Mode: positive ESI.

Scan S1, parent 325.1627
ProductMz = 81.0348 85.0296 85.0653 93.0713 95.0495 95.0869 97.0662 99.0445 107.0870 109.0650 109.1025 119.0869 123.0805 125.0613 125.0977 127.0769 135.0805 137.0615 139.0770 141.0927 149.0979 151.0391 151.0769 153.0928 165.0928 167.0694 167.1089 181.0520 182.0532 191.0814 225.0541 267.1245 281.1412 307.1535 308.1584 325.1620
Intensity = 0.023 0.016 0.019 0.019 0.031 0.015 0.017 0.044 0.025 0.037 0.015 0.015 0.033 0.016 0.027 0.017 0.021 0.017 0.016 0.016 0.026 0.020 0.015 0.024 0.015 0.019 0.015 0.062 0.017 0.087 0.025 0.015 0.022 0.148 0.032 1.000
Tentative composition C15H26NaO6+. This scan alone may not settle the call. Eluted at 2.1 min.

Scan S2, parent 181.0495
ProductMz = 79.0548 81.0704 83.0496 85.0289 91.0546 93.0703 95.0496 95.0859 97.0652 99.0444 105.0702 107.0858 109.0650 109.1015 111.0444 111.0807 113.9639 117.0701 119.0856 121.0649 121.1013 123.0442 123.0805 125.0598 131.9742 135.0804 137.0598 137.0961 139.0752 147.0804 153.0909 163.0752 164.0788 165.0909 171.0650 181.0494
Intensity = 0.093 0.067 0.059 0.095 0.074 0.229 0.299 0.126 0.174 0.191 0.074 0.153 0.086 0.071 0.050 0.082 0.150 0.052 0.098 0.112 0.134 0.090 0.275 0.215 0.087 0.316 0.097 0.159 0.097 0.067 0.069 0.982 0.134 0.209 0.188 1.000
The ion is C9H9O4+. Some main peaks are unassigned, so the spectrum may be mixed. Eluted at 2.1 min.

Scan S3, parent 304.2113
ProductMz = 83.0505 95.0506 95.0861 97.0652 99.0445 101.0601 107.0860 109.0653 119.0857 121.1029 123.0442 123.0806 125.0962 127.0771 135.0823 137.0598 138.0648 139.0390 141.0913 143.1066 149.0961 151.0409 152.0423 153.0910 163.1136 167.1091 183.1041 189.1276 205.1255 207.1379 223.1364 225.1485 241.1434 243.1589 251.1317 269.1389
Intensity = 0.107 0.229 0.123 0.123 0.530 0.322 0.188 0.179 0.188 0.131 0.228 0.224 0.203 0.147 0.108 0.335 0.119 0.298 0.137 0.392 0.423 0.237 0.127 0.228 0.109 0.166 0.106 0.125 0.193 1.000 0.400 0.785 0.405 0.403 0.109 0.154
label = - - [C7H11+] [C6H9O+] [C5H7O2+] [C5H9O2+] [C8H11+] [C7H9O+] [C9H11+] - [C7H7O2+] - - - - [C8H9O2+] - [C7H7O3+] [C8H13O2+] [C8H15O2+] - - - - - - - [C13H17O+] - [C13H19O2+] - [C13H21O3+] [C13H21O4+] [C13H23O4+] - -
Ion C15H30NO5+, likely [M+NH4]+ of C15H26O5; structure open. This scan alone may not settle the call. (p = 0.72). Eluted at 2.1 min.

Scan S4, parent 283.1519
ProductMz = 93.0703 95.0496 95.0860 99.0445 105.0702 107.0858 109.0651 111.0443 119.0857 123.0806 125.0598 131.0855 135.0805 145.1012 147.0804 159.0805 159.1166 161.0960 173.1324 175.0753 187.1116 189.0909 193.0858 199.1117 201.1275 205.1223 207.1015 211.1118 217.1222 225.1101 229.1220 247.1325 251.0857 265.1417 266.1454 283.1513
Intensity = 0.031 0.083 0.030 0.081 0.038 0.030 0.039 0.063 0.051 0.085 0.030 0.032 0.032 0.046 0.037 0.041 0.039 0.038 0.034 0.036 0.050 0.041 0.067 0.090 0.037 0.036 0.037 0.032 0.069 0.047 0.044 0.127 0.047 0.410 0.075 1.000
label = [C7H9+] [C6H7O+] [C7H11+] [C5H7O2+] [C8H9+] [C8H11+] [C7H9O+] [C6H7O2+] [C9H11+] - [C7H9O2+] [C10H11+] - [C11H13+] [C10H11O+] [C11H11O+] [C12H15+] [C11H13O+] - - [C13H15O+] - - - - [C13H17O2+] - - - [C10H18NaO4+] - - - [C13H22NaO4+] - [C13H24NaO5+ precursor]
Tentative composition C13H24NaO5+. This scan alone may not settle the call. (p = 0.80). Eluted at 2.1 min.

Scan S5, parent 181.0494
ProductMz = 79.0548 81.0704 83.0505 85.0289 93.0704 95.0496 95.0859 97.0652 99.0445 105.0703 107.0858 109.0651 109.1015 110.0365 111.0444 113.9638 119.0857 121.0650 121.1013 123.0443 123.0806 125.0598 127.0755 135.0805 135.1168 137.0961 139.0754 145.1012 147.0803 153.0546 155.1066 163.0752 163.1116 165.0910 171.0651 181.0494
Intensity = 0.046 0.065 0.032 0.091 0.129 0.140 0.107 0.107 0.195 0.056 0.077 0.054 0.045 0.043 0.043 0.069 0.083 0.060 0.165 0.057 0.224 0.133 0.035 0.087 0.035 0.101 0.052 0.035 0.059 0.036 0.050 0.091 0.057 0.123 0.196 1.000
The ion is C9H9O4+. Eluted at 2.2 min.

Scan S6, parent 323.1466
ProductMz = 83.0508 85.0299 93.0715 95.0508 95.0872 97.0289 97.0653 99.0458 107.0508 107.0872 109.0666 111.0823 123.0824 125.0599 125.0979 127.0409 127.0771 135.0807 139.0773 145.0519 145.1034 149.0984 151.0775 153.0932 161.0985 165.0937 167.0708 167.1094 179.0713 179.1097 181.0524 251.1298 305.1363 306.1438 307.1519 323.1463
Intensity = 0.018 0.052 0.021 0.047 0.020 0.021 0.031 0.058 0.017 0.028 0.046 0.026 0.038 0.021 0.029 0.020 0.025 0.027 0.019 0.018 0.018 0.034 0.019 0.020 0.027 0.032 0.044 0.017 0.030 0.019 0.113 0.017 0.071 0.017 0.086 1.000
The ion is C15H24NaO6+. This scan alone may not settle the call. Eluted at 2.2 min.

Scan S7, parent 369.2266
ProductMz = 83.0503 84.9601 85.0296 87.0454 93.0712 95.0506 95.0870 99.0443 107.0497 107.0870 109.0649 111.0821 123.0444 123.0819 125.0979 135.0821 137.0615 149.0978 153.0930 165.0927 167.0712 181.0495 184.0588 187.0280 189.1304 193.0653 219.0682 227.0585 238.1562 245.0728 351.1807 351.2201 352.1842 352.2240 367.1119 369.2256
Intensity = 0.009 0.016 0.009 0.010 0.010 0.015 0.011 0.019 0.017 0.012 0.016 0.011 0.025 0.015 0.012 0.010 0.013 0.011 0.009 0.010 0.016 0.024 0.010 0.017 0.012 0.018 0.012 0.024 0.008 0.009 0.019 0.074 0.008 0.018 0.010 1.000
Tentative composition C20H33O6+. This scan alone may not settle the call. Eluted at 2.2 min.

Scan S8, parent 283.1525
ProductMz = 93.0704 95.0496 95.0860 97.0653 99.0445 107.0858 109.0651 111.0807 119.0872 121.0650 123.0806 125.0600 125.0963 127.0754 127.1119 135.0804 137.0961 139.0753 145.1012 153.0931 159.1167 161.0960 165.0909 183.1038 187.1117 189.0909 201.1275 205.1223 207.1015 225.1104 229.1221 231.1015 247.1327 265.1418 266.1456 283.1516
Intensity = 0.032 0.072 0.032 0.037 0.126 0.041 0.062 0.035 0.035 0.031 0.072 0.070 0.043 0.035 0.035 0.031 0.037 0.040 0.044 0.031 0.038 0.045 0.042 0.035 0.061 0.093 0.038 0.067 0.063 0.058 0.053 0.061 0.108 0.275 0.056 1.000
Losses from the precursor: H2O to 265.1418, 2 H2O to 247.1327, 3 H2O to 229.1221. Fragments with one fitting formula: 159.1167 C12H15+, 145.1012 C11H13+, 137.0961 C9H13O+, 127.1119 C8H15O+, 127.0754 C7H11O2+, 125.0600 C7H9O2+, 121.0650 C8H9O+, 111.0807 C7H11O+, 109.0651 C7H9O+, 107.0858 C8H11+, 99.0445 C5H7O2+, 97.0653 C6H9O+, 95.0860 C7H11+, 93.0704 C7H9+. Eluted at 2.2 min.

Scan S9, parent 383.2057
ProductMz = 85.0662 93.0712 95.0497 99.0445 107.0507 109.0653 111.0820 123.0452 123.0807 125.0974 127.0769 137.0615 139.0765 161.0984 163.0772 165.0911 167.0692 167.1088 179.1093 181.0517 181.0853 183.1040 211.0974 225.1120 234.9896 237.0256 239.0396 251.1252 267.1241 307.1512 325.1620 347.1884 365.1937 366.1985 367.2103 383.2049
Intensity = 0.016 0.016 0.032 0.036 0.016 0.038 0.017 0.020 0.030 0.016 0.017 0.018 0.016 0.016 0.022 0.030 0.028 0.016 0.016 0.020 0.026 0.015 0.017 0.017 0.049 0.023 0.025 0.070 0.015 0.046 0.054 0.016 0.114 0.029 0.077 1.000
Tentative composition C18H32NaO7+. This scan alone may not settle the call. Eluted at 2.3 min.

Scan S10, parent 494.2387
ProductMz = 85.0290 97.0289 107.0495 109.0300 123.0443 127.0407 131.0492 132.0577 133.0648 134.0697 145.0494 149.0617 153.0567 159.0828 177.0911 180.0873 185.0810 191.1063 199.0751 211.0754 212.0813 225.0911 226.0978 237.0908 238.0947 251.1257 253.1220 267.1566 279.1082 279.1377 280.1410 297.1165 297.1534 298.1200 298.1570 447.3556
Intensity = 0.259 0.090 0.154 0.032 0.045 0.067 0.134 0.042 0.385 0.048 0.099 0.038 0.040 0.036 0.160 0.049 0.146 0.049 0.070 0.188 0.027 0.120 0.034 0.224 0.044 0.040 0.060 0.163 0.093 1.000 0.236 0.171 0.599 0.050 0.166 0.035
label = [C4H5O2+] [C5H5O2+] [C7H7O+] - [C7H7O2+] - [C9H7O+] - [C9H9O+] - [C6H9O4+] - - - [C11H13O2+] [C6H14NO5+] [C9H13O4+] [C12H15O2+] [C13H11O2+] [C14H11O2+] - [C15H13O2+] - [C16H13O2+] - - [C17H17O2+] - [C11H19O8+] - - - [C12H25O8+] - - -
Ion C25H36NO9+, likely [M+NH4]+ of C25H32O9; structure open. (p = 0.88). Eluted at 2.3 min.

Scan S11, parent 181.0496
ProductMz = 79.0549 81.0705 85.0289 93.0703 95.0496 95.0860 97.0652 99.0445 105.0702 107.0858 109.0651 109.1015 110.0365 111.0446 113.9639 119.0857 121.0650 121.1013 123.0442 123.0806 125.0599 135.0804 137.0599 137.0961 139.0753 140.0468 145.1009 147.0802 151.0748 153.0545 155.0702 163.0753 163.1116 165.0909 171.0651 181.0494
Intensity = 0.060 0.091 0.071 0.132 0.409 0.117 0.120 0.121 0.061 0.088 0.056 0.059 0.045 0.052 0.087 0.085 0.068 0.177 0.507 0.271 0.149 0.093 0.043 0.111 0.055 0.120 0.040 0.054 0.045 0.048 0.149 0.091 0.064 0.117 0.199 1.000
label = [C6H7+] [C6H9+] [C4H5O2+] [C7H9+] [C6H7O+] - [C6H9O+] [C5H7O2+] - - [C7H9O+] - - [C6H7O2+] - - - - [C7H7O2+] - [C7H9O2+] - [C8H9O2+] - - [C7H8O3+•] - - - [C8H9O3+] - - - - - [C9H9O4+ precursor]
[M+H-H2O]+ of C9H10O5; probably Syringic acid, COc1cc(C(=O)O)cc(OC)c1O or a near isomer. (p = 0.80). Eluted at 2.3 min.
Ranked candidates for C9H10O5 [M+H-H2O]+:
  Syringic acid, COc1cc(C(=O)O)cc(OC)c1O: 0.37
  3-Hydroxy-4,5-dimethoxybenzoic acid, COc1cc(C(=O)O)cc(O)c1OC: 0.04
  something else: 0.59

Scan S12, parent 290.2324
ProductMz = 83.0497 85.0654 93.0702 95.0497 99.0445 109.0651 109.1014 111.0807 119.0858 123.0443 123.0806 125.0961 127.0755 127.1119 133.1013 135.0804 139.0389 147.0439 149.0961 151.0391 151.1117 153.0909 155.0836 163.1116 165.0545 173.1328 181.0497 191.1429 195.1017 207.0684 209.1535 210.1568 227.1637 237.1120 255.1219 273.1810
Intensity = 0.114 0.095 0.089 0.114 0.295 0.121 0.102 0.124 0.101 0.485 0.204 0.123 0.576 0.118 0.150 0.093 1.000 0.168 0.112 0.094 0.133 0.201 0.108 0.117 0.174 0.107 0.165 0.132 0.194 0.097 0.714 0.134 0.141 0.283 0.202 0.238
label = [C5H7O+] [C5H9O+] [C7H9+] [C6H7O+] [C5H7O2+] [C7H9O+] [C8H13+] [C7H11O+] [C9H11+] [C7H7O2+] - - [C7H11O2+] [C8H15O+] - - - - - - [C10H15O+] - - - - [C13H17+] - [C13H19O+] - - [C13H21O2+] - [C13H23O3+] - - -
Tentative composition C15H32NO4+. This scan alone may not settle the call. (p = 0.76). Eluted at 2.3 min.

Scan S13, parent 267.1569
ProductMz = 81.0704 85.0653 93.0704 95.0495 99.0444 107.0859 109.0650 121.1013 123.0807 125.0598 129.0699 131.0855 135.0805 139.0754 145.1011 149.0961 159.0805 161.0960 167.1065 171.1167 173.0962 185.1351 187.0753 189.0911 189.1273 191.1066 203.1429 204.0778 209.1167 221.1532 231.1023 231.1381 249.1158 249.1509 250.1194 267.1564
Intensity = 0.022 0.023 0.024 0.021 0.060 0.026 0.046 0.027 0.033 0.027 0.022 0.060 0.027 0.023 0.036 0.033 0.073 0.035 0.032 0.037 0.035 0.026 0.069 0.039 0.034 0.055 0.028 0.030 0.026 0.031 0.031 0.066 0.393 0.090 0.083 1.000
Tentative composition C13H24NaO4+. The call may need more than this one scan. Eluted at 2.3 min.

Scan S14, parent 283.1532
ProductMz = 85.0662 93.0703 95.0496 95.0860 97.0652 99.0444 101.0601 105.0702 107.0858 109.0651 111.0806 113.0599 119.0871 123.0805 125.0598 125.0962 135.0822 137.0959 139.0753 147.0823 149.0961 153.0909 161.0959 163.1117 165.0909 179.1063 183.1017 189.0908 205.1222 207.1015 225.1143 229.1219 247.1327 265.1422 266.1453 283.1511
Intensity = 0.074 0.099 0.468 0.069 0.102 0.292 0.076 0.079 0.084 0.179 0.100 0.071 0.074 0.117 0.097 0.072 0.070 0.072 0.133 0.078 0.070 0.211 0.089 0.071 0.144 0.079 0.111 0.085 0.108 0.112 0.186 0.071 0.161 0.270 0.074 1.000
Losses from the precursor: H2O to 265.1422, 2 H2O to 247.1327, 3 H2O to 229.1219, C6H10O4 to 137.0959. Fragments with one fitting formula: 163.1117 C11H15O+, 137.0959 C9H13O+, 125.0598 C7H9O2+, 113.0599 C6H9O2+, 111.0806 C7H11O+, 109.0651 C7H9O+, 107.0858 C8H11+, 105.0702 C8H9+, 101.0601 C5H9O2+, 99.0444 C5H7O2+, 97.0652 C6H9O+, 95.0860 C7H11+, 95.0496 C6H7O+, 93.0703 C7H9+. Eluted at 2.3 min.

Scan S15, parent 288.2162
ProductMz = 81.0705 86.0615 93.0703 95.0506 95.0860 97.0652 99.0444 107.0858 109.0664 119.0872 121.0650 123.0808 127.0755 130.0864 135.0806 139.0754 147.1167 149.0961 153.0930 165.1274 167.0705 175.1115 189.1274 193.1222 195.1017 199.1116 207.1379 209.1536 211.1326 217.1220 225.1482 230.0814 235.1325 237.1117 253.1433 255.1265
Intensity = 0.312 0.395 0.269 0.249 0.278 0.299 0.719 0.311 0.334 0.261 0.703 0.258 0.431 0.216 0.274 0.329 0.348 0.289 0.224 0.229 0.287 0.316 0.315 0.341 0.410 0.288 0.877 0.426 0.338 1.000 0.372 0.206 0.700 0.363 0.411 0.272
label = [C6H9+] - [C7H9+] - [C7H11+] [C6H9O+] [C5H7O2+] [C8H11+] - - [C8H9O+] - [C7H11O2+] [C6H12NO2+] - [C8H11O2+] [C11H15+] - - - - [C12H15O+] [C13H17O+] [C12H17O2+] - - [C13H19O2+] [C13H21O2+] [C12H19O3+] - [C13H21O3+] - - - - -
The ion is C15H30NO4+. This scan alone may not settle the call. (p = 0.97). Eluted at 2.3 min.

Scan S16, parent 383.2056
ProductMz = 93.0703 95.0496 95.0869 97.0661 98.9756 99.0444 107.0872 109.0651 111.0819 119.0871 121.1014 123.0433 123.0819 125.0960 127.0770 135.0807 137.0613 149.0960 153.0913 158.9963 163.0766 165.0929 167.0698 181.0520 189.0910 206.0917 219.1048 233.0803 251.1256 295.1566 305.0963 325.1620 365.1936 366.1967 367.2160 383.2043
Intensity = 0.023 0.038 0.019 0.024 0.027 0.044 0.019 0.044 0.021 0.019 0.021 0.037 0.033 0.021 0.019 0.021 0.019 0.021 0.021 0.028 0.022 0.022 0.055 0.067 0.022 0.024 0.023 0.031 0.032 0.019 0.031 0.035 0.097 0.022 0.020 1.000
Tentative composition C20H31O7+. Eluted at 2.4 min.

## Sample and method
Listed for the study as a whole: Homo sapiens, environmental samples
MS platform: Orbitrap (Q-Exactive)
Preparation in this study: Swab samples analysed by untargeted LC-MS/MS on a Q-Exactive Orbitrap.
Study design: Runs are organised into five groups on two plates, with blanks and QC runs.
Sample: material: swab
